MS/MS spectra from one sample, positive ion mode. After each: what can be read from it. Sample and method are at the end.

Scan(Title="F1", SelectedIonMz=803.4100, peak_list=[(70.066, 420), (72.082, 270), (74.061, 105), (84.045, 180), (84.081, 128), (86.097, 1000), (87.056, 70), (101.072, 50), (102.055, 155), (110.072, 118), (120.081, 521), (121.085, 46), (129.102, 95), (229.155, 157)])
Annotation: Low-mass fragments fit 129.102 C6H13N2O+, 102.055 C4H8NO2+, 87.056 C3H7N2O+, 86.097 C5H12N+, 84.081 C5H10N+, 84.045 C4H6NO+, 74.061 C3H8NO+, 72.082 C4H10N+, 70.066 C4H8N+. Often a marker: 86.097 (leucine or isoleucine immonium), 84.045 (glutamate or glutamine fragment), 70.066 (proline immonium); isomers are possible. Observed at 9.0 min.

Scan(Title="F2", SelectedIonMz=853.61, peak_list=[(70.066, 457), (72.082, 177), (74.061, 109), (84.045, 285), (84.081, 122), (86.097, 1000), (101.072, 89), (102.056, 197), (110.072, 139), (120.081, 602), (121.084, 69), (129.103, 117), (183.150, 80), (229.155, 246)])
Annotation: Low-mass fragments fit 129.103 C6H13N2O+, 102.056 C4H8NO2+, 101.072 C4H9N2O+, 86.097 C5H12N+, 84.081 C5H10N+, 84.045 C4H6NO+, 74.061 C3H8NO+, 72.082 C4H10N+, 70.066 C4H8N+. Often a marker: 86.097 (leucine or isoleucine immonium), 84.045 (glutamate or glutamine fragment), 70.066 (proline immonium); isomers are possible. Observed at 9.0 min.

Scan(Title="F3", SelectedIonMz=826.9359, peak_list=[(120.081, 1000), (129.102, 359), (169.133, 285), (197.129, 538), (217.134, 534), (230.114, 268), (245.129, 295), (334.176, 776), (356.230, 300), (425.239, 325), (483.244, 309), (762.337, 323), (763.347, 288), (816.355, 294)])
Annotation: Low-mass fragments fit 129.102 C6H13N2O+. Observed at 9.0 min.

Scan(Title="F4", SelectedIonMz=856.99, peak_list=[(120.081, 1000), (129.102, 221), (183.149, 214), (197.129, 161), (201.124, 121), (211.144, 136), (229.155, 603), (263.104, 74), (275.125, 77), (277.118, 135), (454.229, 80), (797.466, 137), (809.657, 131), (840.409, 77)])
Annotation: Unassigned. Observed at 9.0 min.

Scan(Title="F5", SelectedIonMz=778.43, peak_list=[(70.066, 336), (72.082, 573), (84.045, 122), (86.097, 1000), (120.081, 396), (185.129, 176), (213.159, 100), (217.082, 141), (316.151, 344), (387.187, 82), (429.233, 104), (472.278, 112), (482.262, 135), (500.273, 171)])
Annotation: Low-mass fragments fit 86.097 C5H12N+, 84.045 C4H6NO+, 72.082 C4H10N+, 70.066 C4H8N+. Often a marker: 86.097 (leucine or isoleucine immonium), 70.066 (proline immonium); isomers are possible. Observed at 9.0 min.

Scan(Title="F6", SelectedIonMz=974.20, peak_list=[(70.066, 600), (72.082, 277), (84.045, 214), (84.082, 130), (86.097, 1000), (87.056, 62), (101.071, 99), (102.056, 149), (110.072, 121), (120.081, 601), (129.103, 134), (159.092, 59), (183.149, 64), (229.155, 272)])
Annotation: Low-mass fragments fit 159.092 C10H11N2+, 129.103 C6H13N2O+, 102.056 C4H8NO2+, 101.071 C4H9N2O+, 87.056 C3H7N2O+, 86.097 C5H12N+, 84.082 C5H10N+, 84.045 C4H6NO+, 72.082 C4H10N+, 70.066 C4H8N+. Often a marker: 86.097 (leucine or isoleucine immonium), 84.045 (glutamate or glutamine fragment), 70.066 (proline immonium); isomers are possible. Observed at 9.0 min.

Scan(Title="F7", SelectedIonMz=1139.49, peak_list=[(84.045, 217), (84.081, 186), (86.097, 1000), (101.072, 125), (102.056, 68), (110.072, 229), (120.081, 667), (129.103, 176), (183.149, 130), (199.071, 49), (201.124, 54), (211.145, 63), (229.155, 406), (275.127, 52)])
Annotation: Low-mass fragments fit 129.103 C6H13N2O+, 110.072 C5H8N3+, 102.056 C4H8NO2+, 101.072 C4H9N2O+, 86.097 C5H12N+, 84.081 C5H10N+, 84.045 C4H6NO+. Often a marker: 110.072 (histidine immonium), 86.097 (leucine or isoleucine immonium), 84.081 (lysine or pipecolate immonium); isomers are possible. Observed at 9.0 min.

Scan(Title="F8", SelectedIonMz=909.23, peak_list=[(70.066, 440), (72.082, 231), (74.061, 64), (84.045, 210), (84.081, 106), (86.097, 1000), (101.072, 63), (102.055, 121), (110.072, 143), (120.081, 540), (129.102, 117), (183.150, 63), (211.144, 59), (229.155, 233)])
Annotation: Low-mass fragments fit 102.055 C4H8NO2+, 101.072 C4H9N2O+, 86.097 C5H12N+, 84.081 C5H10N+, 84.045 C4H6NO+, 74.061 C3H8NO+, 72.082 C4H10N+, 70.066 C4H8N+. Often a marker: 86.097 (leucine or isoleucine immonium), 84.045 (glutamate or glutamine fragment), 70.066 (proline immonium); isomers are possible. Observed at 9.0 min.

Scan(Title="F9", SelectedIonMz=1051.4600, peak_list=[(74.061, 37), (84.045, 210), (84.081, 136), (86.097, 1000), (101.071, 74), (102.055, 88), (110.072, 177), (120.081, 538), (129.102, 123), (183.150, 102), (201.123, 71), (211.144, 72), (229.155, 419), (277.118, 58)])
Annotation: Low-mass fragments fit 129.102 C6H13N2O+, 102.055 C4H8NO2+, 101.071 C4H9N2O+, 86.097 C5H12N+, 84.081 C5H10N+, 84.045 C4H6NO+. Often a marker: 86.097 (leucine or isoleucine immonium), 84.045 (glutamate or glutamine fragment); isomers are possible. Observed at 9.0 min.

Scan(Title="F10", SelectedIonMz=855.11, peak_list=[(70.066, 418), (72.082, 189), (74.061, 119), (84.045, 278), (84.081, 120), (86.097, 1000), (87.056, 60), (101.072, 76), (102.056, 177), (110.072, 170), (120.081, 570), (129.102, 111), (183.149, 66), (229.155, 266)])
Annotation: Low-mass fragments fit 129.102 C6H13N2O+, 110.072 C5H8N3+, 102.056 C4H8NO2+, 101.072 C4H9N2O+, 87.056 C3H7N2O+, 86.097 C5H12N+, 84.081 C5H10N+, 84.045 C4H6NO+, 74.061 C3H8NO+, 72.082 C4H10N+, 70.066 C4H8N+. Often a marker: 110.072 (histidine immonium), 86.097 (leucine or isoleucine immonium), 84.045 (glutamate or glutamine fragment); isomers are possible. Observed at 9.1 min.

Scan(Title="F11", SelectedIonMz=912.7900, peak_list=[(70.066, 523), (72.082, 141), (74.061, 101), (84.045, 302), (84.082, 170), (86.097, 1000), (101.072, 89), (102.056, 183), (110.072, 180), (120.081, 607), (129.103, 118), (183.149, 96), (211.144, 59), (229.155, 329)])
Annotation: Low-mass fragments fit 129.103 C6H13N2O+, 102.056 C4H8NO2+, 101.072 C4H9N2O+, 86.097 C5H12N+, 84.082 C5H10N+, 84.045 C4H6NO+, 74.061 C3H8NO+, 70.066 C4H8N+. Often a marker: 86.097 (leucine or isoleucine immonium), 84.082 (lysine or pipecolate immonium), 84.045 (glutamate or glutamine fragment); isomers are possible. Observed at 9.1 min.

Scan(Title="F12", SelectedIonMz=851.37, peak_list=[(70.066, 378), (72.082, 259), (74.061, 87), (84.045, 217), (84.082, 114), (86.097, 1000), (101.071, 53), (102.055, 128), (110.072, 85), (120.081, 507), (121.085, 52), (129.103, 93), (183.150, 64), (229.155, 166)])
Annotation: Low-mass fragments fit 129.103 C6H13N2O+, 102.055 C4H8NO2+, 101.071 C4H9N2O+, 86.097 C5H12N+, 84.082 C5H10N+, 84.045 C4H6NO+, 74.061 C3H8NO+, 72.082 C4H10N+, 70.066 C4H8N+. Often a marker: 86.097 (leucine or isoleucine immonium), 84.045 (glutamate or glutamine fragment), 70.066 (proline immonium); isomers are possible. Observed at 9.1 min.

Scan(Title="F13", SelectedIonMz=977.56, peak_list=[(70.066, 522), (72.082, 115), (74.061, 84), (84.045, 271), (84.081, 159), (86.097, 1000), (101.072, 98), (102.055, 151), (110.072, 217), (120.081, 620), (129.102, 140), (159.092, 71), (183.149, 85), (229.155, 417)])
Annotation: Low-mass fragments fit 159.092 C10H11N2+, 129.102 C6H13N2O+, 110.072 C5H8N3+, 102.055 C4H8NO2+, 101.072 C4H9N2O+, 86.097 C5H12N+, 84.081 C5H10N+, 84.045 C4H6NO+, 74.061 C3H8NO+, 72.082 C4H10N+, 70.066 C4H8N+. Often a marker: 110.072 (histidine immonium), 86.097 (leucine or isoleucine immonium), 84.081 (lysine or pipecolate immonium); isomers are possible. Observed at 9.1 min.

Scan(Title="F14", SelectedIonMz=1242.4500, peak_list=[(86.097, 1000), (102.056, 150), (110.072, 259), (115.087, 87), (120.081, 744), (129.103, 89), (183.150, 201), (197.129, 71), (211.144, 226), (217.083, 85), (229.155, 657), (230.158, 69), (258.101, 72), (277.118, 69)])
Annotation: Low-mass fragments fit 129.103 C6H13N2O+, 115.087 C5H11N2O+, 110.072 C5H8N3+, 102.056 C4H8NO2+, 86.097 C5H12N+. Often a marker: 110.072 (histidine immonium), 86.097 (leucine or isoleucine immonium); isomers are possible. Observed at 9.1 min.

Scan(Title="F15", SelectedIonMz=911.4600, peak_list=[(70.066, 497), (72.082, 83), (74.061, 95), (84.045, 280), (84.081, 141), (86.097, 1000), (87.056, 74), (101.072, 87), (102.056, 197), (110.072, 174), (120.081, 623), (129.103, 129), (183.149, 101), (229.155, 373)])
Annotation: Low-mass fragments fit 129.103 C6H13N2O+, 102.056 C4H8NO2+, 101.072 C4H9N2O+, 87.056 C3H7N2O+, 86.097 C5H12N+, 84.081 C5H10N+, 84.045 C4H6NO+, 74.061 C3H8NO+, 72.082 C4H10N+, 70.066 C4H8N+. Often a marker: 86.097 (leucine or isoleucine immonium), 84.045 (glutamate or glutamine fragment), 70.066 (proline immonium); isomers are possible. Observed at 9.1 min.

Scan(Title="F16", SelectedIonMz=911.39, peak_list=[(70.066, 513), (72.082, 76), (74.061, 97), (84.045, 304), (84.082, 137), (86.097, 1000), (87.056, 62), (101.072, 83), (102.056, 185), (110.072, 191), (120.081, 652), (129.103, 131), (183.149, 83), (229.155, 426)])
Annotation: Low-mass fragments fit 129.103 C6H13N2O+, 102.056 C4H8NO2+, 101.072 C4H9N2O+, 87.056 C3H7N2O+, 86.097 C5H12N+, 84.082 C5H10N+, 84.045 C4H6NO+, 74.061 C3H8NO+, 72.082 C4H10N+, 70.066 C4H8N+. Often a marker: 86.097 (leucine or isoleucine immonium), 84.045 (glutamate or glutamine fragment), 70.066 (proline immonium); isomers are possible. Observed at 9.1 min.

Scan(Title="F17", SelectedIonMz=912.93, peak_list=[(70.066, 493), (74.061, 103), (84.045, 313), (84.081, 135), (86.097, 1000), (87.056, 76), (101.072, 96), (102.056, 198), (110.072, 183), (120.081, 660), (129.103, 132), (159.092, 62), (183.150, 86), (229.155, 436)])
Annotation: Low-mass fragments fit 159.092 C10H11N2+, 129.103 C6H13N2O+, 102.056 C4H8NO2+, 101.072 C4H9N2O+, 87.056 C3H7N2O+, 86.097 C5H12N+, 84.081 C5H10N+, 84.045 C4H6NO+, 74.061 C3H8NO+, 70.066 C4H8N+. Often a marker: 86.097 (leucine or isoleucine immonium), 84.045 (glutamate or glutamine fragment), 70.066 (proline immonium); isomers are possible. Observed at 9.1 min.

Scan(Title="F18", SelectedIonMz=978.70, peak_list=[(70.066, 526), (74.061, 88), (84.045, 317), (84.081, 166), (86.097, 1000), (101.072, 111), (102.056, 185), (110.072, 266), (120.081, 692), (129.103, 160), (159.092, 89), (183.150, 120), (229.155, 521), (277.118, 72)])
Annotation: Low-mass fragments fit 159.092 C10H11N2+, 129.103 C6H13N2O+, 102.056 C4H8NO2+, 101.072 C4H9N2O+, 86.097 C5H12N+, 84.081 C5H10N+, 84.045 C4H6NO+, 74.061 C3H8NO+, 70.066 C4H8N+. Often a marker: 86.097 (leucine or isoleucine immonium), 84.081 (lysine or pipecolate immonium), 84.045 (glutamate or glutamine fragment); isomers are possible. Observed at 9.2 min.

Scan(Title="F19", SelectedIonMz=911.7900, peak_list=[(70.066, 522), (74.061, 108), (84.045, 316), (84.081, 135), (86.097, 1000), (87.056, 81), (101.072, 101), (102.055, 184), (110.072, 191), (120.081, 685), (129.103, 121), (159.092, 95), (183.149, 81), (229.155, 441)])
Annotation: Low-mass fragments fit 159.092 C10H11N2+, 129.103 C6H13N2O+, 110.072 C5H8N3+, 102.055 C4H8NO2+, 101.072 C4H9N2O+, 87.056 C3H7N2O+, 86.097 C5H12N+, 84.081 C5H10N+, 84.045 C4H6NO+, 74.061 C3H8NO+, 70.066 C4H8N+. Often a marker: 110.072 (histidine immonium), 86.097 (leucine or isoleucine immonium), 84.045 (glutamate or glutamine fragment); isomers are possible. Observed at 9.2 min.

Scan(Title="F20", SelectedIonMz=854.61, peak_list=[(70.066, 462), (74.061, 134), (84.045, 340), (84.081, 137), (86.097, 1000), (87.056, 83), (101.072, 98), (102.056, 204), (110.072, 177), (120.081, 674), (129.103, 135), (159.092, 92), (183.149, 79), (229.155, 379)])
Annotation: Low-mass fragments fit 159.092 C10H11N2+, 129.103 C6H13N2O+, 102.056 C4H8NO2+, 101.072 C4H9N2O+, 87.056 C3H7N2O+, 86.097 C5H12N+, 84.081 C5H10N+, 84.045 C4H6NO+, 74.061 C3H8NO+, 70.066 C4H8N+. Often a marker: 86.097 (leucine or isoleucine immonium), 84.045 (glutamate or glutamine fragment), 70.066 (proline immonium); isomers are possible. Observed at 9.2 min.

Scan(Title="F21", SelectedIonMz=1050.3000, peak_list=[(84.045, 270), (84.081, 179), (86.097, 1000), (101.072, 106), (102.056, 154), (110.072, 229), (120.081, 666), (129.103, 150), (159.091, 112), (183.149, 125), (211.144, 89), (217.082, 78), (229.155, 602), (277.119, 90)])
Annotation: Low-mass fragments fit 159.091 C10H11N2+, 129.103 C6H13N2O+, 110.072 C5H8N3+, 102.056 C4H8NO2+, 101.072 C4H9N2O+, 86.097 C5H12N+, 84.081 C5H10N+, 84.045 C4H6NO+. Often a marker: 110.072 (histidine immonium), 86.097 (leucine or isoleucine immonium), 84.081 (lysine or pipecolate immonium); isomers are possible. Observed at 9.3 min.

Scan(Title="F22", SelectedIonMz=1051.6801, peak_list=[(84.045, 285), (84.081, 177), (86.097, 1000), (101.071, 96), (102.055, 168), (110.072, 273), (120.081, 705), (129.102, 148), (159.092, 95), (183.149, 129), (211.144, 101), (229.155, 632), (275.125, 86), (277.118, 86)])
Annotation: Low-mass fragments fit 159.092 C10H11N2+, 129.102 C6H13N2O+, 102.055 C4H8NO2+, 101.071 C4H9N2O+, 86.097 C5H12N+, 84.081 C5H10N+, 84.045 C4H6NO+. Often a marker: 86.097 (leucine or isoleucine immonium), 84.081 (lysine or pipecolate immonium), 84.045 (glutamate or glutamine fragment); isomers are possible. Observed at 9.3 min.

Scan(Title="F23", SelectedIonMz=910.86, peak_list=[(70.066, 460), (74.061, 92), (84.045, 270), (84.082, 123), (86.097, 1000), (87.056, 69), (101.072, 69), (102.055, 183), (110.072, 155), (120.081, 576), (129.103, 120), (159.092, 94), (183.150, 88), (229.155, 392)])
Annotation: Low-mass fragments fit 159.092 C10H11N2+, 129.103 C6H13N2O+, 110.072 C5H8N3+, 102.055 C4H8NO2+, 101.072 C4H9N2O+, 87.056 C3H7N2O+, 86.097 C5H12N+, 84.082 C5H10N+, 84.045 C4H6NO+, 74.061 C3H8NO+, 70.066 C4H8N+. Often a marker: 110.072 (histidine immonium), 86.097 (leucine or isoleucine immonium), 84.045 (glutamate or glutamine fragment); isomers are possible. Observed at 9.3 min.

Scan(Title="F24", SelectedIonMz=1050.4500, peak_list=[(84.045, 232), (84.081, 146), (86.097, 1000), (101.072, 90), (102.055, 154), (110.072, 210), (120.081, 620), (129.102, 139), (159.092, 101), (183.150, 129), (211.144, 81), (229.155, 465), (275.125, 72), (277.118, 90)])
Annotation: Low-mass fragments fit 159.092 C10H11N2+, 129.102 C6H13N2O+, 102.055 C4H8NO2+, 101.072 C4H9N2O+, 86.097 C5H12N+, 84.081 C5H10N+, 84.045 C4H6NO+. Often a marker: 86.097 (leucine or isoleucine immonium), 84.045 (glutamate or glutamine fragment); isomers are possible. Observed at 9.3 min.

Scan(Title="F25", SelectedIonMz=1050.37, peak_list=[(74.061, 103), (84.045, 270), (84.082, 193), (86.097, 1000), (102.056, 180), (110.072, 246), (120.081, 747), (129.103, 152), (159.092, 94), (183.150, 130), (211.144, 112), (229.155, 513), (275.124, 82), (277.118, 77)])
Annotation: Low-mass fragments fit 159.092 C10H11N2+, 129.103 C6H13N2O+, 102.056 C4H8NO2+, 86.097 C5H12N+, 84.082 C5H10N+, 84.045 C4H6NO+, 74.061 C3H8NO+. Often a marker: 86.097 (leucine or isoleucine immonium), 84.082 (lysine or pipecolate immonium), 84.045 (glutamate or glutamine fragment); isomers are possible. Observed at 9.3 min.

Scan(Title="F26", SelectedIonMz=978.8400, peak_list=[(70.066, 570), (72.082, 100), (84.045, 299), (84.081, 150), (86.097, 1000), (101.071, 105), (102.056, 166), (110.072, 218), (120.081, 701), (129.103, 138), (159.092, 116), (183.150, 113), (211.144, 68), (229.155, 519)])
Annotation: Low-mass fragments fit 159.092 C10H11N2+, 129.103 C6H13N2O+, 110.072 C5H8N3+, 102.056 C4H8NO2+, 101.071 C4H9N2O+, 86.097 C5H12N+, 84.081 C5H10N+, 84.045 C4H6NO+, 72.082 C4H10N+, 70.066 C4H8N+. Often a marker: 110.072 (histidine immonium), 86.097 (leucine or isoleucine immonium), 84.045 (glutamate or glutamine fragment); isomers are possible. Observed at 9.3 min.

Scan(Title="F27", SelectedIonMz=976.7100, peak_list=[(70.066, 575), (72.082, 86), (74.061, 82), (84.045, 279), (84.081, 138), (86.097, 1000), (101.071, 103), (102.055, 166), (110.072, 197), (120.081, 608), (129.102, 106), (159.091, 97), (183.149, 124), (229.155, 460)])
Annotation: Low-mass fragments fit 159.091 C10H11N2+, 102.055 C4H8NO2+, 101.071 C4H9N2O+, 86.097 C5H12N+, 84.081 C5H10N+, 84.045 C4H6NO+, 74.061 C3H8NO+, 72.082 C4H10N+, 70.066 C4H8N+. Often a marker: 86.097 (leucine or isoleucine immonium), 84.045 (glutamate or glutamine fragment), 70.066 (proline immonium); isomers are possible. Observed at 9.3 min.

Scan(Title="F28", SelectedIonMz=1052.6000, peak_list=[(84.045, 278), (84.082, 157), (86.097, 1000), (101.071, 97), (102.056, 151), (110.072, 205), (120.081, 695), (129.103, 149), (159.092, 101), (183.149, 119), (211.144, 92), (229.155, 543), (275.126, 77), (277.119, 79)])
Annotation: Low-mass fragments fit 159.092 C10H11N2+, 129.103 C6H13N2O+, 102.056 C4H8NO2+, 101.071 C4H9N2O+, 86.097 C5H12N+, 84.082 C5H10N+, 84.045 C4H6NO+. Often a marker: 86.097 (leucine or isoleucine immonium), 84.082 (lysine or pipecolate immonium), 84.045 (glutamate or glutamine fragment); isomers are possible. Observed at 9.4 min.

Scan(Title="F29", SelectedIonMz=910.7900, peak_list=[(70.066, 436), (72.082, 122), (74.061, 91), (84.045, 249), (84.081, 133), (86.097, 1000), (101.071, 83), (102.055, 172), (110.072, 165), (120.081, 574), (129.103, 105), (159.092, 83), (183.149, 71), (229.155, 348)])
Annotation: Low-mass fragments fit 159.092 C10H11N2+, 129.103 C6H13N2O+, 110.072 C5H8N3+, 102.055 C4H8NO2+, 101.071 C4H9N2O+, 86.097 C5H12N+, 84.081 C5H10N+, 84.045 C4H6NO+, 74.061 C3H8NO+, 72.082 C4H10N+, 70.066 C4H8N+. Often a marker: 110.072 (histidine immonium), 86.097 (leucine or isoleucine immonium), 84.045 (glutamate or glutamine fragment); isomers are possible. Observed at 9.4 min.

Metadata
Sample origin: Nostoc punctiforme
MS platform: Q Exactive
Preparation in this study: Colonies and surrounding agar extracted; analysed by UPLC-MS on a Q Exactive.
Strain: ATCC 29133 (PCC 73102)
Genotype: wild type
Dataset: Nostoc punctiforme ATCC 29133
